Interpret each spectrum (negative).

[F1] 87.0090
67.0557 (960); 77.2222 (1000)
Ion formula probably C3H3O3-. A better scan would help confirm this. Some main peaks are unassigned, so the spectrum may be mixed. Observed at 42.3 min. Energy setting: 37.

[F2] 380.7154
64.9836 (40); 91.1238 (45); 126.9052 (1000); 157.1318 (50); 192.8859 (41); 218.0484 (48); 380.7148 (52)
Reads as inorganic or metal-containing ion. Estimated probability 0.65. Observed at 42.4 min. Energy setting: 37.

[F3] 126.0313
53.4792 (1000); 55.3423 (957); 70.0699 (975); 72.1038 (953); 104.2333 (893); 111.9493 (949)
Ion formula probably C4H4N3O2-. Some main peaks are unassigned, so the spectrum may be mixed. Observed at 42.7 min. Energy setting: 37.

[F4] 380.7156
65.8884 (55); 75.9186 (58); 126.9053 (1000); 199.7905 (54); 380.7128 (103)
Reads as inorganic or metal-containing ion. Estimated probability 0.65. Observed at 42.8 min. Energy setting: 37.

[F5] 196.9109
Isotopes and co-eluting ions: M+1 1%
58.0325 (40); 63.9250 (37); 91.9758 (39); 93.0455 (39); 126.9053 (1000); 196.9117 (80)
Reads as inorganic or metal-containing ion. Estimated probability 0.65. Observed at 42.9 min. Energy setting: 37.

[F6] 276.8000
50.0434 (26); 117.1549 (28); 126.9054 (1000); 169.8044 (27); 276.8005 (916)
Reads as inorganic or metal-containing ion. Estimated probability 0.65. Observed at 42.9 min. Energy setting: 37.

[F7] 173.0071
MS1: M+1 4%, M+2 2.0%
52.8990 (22); 75.0089 (1000) <C2H3O3- (loss of C2HF3O)>; 87.0045 (22); 124.8841 (21); 154.9480 (352)
Ion formula probably C4H4F3O4-. Another ion of the same compound would help confirm this. Estimated probability 0.74. Observed at 43.1 min. Energy setting: 37.

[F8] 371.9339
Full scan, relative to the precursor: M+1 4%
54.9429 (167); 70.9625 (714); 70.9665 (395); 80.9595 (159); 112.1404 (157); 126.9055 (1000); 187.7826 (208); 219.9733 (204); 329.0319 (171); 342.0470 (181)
Reads as inorganic or metal-containing ion. Estimated probability 0.65. Observed at 43.6 min. Energy setting: 37.

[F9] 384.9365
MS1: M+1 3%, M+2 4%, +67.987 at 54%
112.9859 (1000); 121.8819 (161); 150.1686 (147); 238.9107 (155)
Reads as inorganic or metal-containing ion. Estimated probability 0.65. Observed at 43.6 min. Energy setting: 37.

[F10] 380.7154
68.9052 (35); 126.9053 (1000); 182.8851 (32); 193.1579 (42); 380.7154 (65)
Reads as inorganic or metal-containing ion. Estimated probability 0.65. Observed at 43.7 min. Energy setting: 37.

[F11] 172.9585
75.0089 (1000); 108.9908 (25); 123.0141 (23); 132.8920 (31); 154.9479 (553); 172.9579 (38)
Mass differences fit H2O to 154.9479. The spectrum may be mixed. Observed at 44.0 min. Energy setting: 37.

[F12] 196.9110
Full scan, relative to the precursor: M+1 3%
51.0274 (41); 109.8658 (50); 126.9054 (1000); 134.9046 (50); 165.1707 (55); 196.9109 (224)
Reads as inorganic or metal-containing ion. Estimated probability 0.65. Observed at 44.2 min. Energy setting: 37.

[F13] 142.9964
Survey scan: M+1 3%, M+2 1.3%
72.1321 (118); 72.1355 (111); 75.0089 (1000) <C2H3O3- (loss of CHNaO2)>; 81.8566 (80)
Ion formula probably C3H4NaO5-. Another ion of the same compound would help confirm this. Estimated probability 0.74. Observed at 44.2 min. Energy setting: 37.

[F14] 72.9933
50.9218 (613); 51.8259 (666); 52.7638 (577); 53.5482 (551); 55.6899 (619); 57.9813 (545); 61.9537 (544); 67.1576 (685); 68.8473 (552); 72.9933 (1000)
Ion C2HO3-, likely [M-H]- of C2H2O3; structure open. Some main peaks are unassigned, so the spectrum may be mixed. Observed at 44.8 min. Energy setting: 37.

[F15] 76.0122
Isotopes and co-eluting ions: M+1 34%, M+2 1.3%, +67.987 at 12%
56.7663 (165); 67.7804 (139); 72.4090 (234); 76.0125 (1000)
The ion is C2H3O3-. What was isolated is the M+1 isotope of that ion. Observed at 45.1 min. Energy setting: 37.

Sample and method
Species: Mus musculus
MS platform: Thermo Q Exactive Plus Orbitrap
Time: 60 min after glutamine
Treatment: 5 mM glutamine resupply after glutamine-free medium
Genotype: wild type
Material: primary hepatocytes
Sample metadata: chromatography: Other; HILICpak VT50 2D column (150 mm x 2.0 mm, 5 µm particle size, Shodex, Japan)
Study: GLS2KO vs WT mouse hepatocytes
Accession: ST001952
